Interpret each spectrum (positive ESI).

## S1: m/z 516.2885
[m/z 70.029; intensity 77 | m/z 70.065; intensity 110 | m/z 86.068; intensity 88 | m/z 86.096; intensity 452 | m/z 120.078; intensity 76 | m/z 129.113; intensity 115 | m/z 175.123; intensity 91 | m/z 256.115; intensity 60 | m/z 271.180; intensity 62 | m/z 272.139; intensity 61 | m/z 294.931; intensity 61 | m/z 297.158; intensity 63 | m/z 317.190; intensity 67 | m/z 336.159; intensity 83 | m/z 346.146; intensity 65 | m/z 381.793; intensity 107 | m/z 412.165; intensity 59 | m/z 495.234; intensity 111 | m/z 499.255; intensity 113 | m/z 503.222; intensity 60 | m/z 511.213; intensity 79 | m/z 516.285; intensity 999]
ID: By mass alone: 129.113 C5H13N4+, 86.096 C5H12N+, 70.065 C4H8N+, 70.029 C3H4NO+. Often a marker: 86.096 (leucine or isoleucine immonium), 70.065 (proline immonium); isomers are possible.

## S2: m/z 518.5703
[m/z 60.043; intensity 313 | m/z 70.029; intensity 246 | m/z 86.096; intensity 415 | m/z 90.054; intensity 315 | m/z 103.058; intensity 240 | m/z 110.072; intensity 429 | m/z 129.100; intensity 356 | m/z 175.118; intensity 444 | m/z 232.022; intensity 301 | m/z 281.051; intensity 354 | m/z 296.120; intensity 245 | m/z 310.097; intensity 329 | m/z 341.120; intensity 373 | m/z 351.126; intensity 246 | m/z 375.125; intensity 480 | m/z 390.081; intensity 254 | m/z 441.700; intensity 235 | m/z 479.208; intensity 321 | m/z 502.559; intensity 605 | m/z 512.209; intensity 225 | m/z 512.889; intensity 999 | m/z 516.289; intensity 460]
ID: By mass alone: 86.096 C5H12N+. Often a marker: 86.096 (leucine or isoleucine immonium); isomers are possible.

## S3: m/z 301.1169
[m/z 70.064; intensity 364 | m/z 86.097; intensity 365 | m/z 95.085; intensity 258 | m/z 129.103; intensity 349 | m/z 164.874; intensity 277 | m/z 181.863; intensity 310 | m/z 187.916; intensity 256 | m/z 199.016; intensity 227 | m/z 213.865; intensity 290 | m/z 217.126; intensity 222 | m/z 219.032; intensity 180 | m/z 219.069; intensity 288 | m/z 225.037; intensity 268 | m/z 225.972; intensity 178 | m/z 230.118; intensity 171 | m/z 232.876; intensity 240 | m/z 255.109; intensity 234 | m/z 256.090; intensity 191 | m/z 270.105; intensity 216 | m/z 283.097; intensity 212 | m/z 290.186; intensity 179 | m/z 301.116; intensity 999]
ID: By mass alone: 95.085 C7H11+.

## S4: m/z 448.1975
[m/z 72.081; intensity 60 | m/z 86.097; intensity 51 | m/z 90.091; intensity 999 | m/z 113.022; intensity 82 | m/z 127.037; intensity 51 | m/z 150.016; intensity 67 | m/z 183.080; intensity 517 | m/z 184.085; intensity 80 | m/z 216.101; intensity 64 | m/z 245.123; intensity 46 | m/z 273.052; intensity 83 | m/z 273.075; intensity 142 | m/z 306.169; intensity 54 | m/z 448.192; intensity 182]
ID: By mass alone: 90.091 C4H12NO+, 72.081 C4H10N+.

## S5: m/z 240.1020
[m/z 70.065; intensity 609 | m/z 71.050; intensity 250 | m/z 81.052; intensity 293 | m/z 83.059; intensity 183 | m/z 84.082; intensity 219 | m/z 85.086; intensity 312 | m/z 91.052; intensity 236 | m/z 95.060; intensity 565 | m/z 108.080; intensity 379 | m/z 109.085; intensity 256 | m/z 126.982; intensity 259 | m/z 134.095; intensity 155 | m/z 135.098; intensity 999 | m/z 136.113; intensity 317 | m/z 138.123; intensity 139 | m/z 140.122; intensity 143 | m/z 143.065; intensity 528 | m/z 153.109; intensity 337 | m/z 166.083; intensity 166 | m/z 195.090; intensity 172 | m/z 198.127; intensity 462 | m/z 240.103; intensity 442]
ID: By mass alone: 108.080 C7H10N+, 95.060 C5H7N2+, 70.065 C4H8N+. Often a marker: 70.065 (proline immonium); isomers are possible.

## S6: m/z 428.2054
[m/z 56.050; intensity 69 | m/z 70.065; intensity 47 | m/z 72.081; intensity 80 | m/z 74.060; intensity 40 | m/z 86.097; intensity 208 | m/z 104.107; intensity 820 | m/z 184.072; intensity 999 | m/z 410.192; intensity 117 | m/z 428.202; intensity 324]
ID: Probably LPC 9:1;O2, C17H34NO9P, as [M+H]+. Estimated probability 0.76.
Assigned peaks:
- 428.202 precursor
- 410.192 C17H33NO8P+ loss of H2O
- 184.072 C9H12O4+•
- 104.107 C5H14NO+
- 86.097 C5H12N+
- 74.060 C3H8NO+
- 72.081 C4H10N+
- 70.065 C4H8N+
- 56.050 C3H6N+

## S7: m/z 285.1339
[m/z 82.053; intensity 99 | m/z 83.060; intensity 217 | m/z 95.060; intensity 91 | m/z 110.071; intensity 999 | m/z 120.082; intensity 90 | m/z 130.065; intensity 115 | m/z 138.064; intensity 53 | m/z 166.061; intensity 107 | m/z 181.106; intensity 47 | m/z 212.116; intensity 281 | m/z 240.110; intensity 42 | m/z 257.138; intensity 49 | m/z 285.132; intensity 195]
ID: Tentatively CYCLO(-HIS-PHE), O=C1NC(Cc2cnc[nH]2)C(=O)NC1Cc1ccccc1 or a related isomer (C15H16N4O2, [M+H]+). Estimated probability 0.69.
Assigned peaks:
- 285.132 precursor
- 257.138 C14H17N4O+ loss of CO
- 166.061 C7H8N3O2+
- 130.065 C9H8N+
- 110.071 C5H8N3+
- 95.060 C5H7N2+
- 83.060 C4H7N2+
Possible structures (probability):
- CYCLO(-HIS-PHE), O=C1NC(Cc2cnc[nH]2)C(=O)NC1Cc1ccccc1 as [M+H]+: 0.69
- Phe-his, NC(Cc1ccccc1)C(=O)NC(Cc1cnc[nH]1)C(=O)O as [M+H-H2O]+: 0.09
- not listed: 0.22

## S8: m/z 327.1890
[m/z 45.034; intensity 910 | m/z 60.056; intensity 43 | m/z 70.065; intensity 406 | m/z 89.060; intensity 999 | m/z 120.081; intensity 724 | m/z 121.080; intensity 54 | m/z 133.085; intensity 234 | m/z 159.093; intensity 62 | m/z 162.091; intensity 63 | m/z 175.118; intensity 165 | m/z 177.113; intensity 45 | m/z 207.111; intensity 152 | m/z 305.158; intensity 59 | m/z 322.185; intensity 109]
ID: By mass alone: 120.081 C8H10N+, 89.060 C4H9O2+, 70.065 C4H8N+. Often a marker: 120.081 (phenylalanine immonium), 89.060 (polyethylene glycol unit), 70.065 (proline immonium); isomers are possible.

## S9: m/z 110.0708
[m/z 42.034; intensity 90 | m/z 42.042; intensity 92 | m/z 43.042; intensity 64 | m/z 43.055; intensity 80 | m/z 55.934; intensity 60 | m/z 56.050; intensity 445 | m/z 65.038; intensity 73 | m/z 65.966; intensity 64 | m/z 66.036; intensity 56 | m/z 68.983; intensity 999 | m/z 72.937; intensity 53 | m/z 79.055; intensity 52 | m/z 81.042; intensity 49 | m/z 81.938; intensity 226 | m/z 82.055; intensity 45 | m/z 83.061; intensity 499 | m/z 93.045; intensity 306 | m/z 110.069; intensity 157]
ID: Precursor loses NH3 to 93.045, HCN to 83.061. By mass alone: 83.061 C4H7N2+, 65.038 C5H5+, 56.050 C3H6N+, 43.055 C3H7+, 42.034 C2H4N+.

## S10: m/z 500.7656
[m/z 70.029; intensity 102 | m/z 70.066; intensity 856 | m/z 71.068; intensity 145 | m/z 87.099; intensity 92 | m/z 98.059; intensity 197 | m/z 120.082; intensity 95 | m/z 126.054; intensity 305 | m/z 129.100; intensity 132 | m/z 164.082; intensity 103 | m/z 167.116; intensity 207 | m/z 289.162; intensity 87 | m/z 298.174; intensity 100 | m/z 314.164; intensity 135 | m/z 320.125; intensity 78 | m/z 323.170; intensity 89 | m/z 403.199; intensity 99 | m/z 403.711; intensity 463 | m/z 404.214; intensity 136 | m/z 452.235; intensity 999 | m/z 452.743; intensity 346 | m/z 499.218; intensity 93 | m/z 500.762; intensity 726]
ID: By mass alone: 70.066 C4H8N+, 70.029 C3H4NO+. Often a marker: 70.066 (proline immonium); isomers are possible.

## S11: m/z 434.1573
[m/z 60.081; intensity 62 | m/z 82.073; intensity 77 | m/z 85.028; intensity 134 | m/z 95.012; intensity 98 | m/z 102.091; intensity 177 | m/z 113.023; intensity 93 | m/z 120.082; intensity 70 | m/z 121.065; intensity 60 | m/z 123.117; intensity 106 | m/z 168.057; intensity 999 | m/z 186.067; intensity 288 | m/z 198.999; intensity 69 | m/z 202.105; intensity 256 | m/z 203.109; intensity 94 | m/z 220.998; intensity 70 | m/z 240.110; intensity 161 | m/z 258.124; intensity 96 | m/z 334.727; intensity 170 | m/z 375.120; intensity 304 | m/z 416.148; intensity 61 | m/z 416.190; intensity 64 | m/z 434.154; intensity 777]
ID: By mass alone: 123.117 C9H15+, 121.065 C8H9O+, 113.023 C5H5O3+, 102.091 C5H12NO+, 95.012 C5H3O2+, 85.028 C4H5O2+, 60.081 C3H10N+.

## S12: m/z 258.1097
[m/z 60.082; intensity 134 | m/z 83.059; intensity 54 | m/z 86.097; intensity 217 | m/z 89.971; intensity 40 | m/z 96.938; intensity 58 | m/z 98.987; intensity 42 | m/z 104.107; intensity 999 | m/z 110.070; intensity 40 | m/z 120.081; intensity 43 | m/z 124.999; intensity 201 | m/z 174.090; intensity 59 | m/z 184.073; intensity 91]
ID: By mass alone: 104.107 C5H14NO+, 86.097 C5H12N+. Often a marker: 104.107 (choline); isomers are possible. Candidate ion formulas, none certain: C8H21NO6P+, score 0.37. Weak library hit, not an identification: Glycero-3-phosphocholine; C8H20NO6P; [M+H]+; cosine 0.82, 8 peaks.

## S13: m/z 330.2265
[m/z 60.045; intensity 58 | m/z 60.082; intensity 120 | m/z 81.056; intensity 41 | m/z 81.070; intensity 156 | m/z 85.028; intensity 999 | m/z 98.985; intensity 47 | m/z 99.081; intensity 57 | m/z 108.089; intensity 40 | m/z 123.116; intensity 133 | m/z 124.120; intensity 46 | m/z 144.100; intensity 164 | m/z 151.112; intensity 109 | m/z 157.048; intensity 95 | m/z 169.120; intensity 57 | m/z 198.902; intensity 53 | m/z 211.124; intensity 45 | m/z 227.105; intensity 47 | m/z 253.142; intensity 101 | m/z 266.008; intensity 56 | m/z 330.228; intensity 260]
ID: By mass alone: 151.112 C10H15O+, 123.116 C9H15+, 99.081 C6H11O+, 85.028 C4H5O2+, 81.070 C6H9+. Often a marker: 85.028 (the acylcarnitine marker); isomers are possible. Candidate ion formulas, none certain: C17H32NO5+, score 0.49.

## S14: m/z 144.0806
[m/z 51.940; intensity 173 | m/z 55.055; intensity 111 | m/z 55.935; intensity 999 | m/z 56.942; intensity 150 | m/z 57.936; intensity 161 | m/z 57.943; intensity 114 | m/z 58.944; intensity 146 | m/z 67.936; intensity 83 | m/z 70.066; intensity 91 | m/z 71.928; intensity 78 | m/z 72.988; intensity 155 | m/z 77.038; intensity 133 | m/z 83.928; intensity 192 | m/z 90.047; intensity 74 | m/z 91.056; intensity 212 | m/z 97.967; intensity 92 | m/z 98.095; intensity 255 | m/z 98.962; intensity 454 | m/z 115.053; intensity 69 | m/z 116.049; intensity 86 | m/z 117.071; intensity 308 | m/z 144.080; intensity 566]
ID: Tentative composition C10H10N+. Some main peaks are unassigned, so the spectrum may be mixed.

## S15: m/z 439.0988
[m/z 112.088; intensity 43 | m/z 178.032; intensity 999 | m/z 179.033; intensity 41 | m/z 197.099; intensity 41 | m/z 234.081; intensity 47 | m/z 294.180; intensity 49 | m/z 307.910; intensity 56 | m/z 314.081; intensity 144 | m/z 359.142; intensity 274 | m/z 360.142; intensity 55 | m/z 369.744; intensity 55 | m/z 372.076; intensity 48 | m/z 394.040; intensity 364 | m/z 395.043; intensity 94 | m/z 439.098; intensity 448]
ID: C19H23N2O6S2+; most likely C19H22N2O6S2 as [M+H]+. No structure assigned. Estimated probability 0.79.
Assigned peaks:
- 439.098 precursor
- 394.040 C17H16NO6S2+ loss of C2H7N
- 359.142 C19H23N2O3S+ loss of SO3
- 314.081 C14H18O6S+•
- 197.099 C11H17OS+
- 178.032 C9H8NOS+
Possible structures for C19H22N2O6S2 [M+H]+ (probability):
- CN(C)CCN1C(=O)C(O)C(c2ccc(OS(=O)(=O)O)cc2)Sc2ccccc21 (in silico): 0.09
- CN(C)CCN1C(=O)C(OS(=O)(=O)O)C(c2ccc(O)cc2)Sc2ccccc21 (in silico): 0.08
- not listed: 0.83

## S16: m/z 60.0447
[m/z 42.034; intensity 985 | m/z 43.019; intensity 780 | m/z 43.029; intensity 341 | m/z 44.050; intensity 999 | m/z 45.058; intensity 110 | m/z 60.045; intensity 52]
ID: The ion is C2H6NO+. Estimated probability 0.94.
Assigned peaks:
- 43.019 C2H3O+ loss of NH3
- 42.034 C2H4N+ loss of H2O

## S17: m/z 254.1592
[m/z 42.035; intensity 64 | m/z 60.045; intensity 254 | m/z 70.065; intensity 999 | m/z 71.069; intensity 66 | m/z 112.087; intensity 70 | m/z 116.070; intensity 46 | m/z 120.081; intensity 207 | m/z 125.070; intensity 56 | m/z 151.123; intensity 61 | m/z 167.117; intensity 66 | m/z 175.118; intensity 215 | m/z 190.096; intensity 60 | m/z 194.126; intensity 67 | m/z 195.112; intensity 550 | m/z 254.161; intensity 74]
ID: Tentative composition C10H24NO6+. This spectrum alone may not be enough to confirm it. Estimated probability 0.74.

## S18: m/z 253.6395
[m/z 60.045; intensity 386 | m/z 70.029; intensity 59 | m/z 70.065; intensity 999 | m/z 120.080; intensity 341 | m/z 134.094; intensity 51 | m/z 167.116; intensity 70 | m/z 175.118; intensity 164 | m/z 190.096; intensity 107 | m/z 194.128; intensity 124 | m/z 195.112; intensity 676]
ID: No confident match or formula.

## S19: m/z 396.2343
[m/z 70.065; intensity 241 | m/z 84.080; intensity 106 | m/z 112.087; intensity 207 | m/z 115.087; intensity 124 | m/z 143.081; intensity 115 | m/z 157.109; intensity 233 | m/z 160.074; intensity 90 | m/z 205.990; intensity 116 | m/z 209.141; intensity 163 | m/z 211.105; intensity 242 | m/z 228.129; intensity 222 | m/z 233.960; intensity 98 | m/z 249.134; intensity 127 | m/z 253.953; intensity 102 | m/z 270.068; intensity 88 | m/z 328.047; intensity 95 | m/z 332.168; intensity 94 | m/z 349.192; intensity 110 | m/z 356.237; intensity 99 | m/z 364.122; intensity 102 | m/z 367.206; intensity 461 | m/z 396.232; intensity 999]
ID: By mass alone: 143.081 C6H11N2O2+, 112.087 C5H10N3+, 84.080 C5H10N+, 70.065 C4H8N+. Often a marker: 84.080 (lysine or pipecolate immonium), 70.065 (proline immonium); isomers are possible.

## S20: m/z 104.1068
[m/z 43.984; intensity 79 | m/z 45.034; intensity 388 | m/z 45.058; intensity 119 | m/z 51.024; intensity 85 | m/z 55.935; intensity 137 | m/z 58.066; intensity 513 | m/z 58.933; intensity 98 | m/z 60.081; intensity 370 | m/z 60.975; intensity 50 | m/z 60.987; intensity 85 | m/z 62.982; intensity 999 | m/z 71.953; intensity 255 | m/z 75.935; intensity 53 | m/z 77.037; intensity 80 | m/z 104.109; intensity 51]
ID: The ion is C5H14NO+. Possibly formed in the source.

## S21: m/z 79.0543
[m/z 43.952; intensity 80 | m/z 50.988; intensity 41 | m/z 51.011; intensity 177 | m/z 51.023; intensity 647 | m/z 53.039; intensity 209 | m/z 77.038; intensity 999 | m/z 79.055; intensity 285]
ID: Tentative composition C6H7+.

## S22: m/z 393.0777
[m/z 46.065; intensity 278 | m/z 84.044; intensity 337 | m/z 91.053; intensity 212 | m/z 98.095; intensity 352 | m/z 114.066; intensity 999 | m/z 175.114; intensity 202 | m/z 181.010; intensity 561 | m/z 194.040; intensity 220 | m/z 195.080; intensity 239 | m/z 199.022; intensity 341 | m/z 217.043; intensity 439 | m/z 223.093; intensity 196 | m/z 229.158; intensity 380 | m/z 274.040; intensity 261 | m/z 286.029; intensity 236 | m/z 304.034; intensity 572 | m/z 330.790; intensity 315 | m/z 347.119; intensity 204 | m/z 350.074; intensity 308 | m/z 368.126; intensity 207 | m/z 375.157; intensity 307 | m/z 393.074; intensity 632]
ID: By mass alone: 114.066 C4H8N3O+, 84.044 C4H6NO+, 46.065 C2H8N+. Often a marker: 84.044 (glutamate or glutamine fragment); isomers are possible.

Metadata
Source: Homo sapiens
Mass spectrometer: 6545 Q-TOF LC/MS
Title: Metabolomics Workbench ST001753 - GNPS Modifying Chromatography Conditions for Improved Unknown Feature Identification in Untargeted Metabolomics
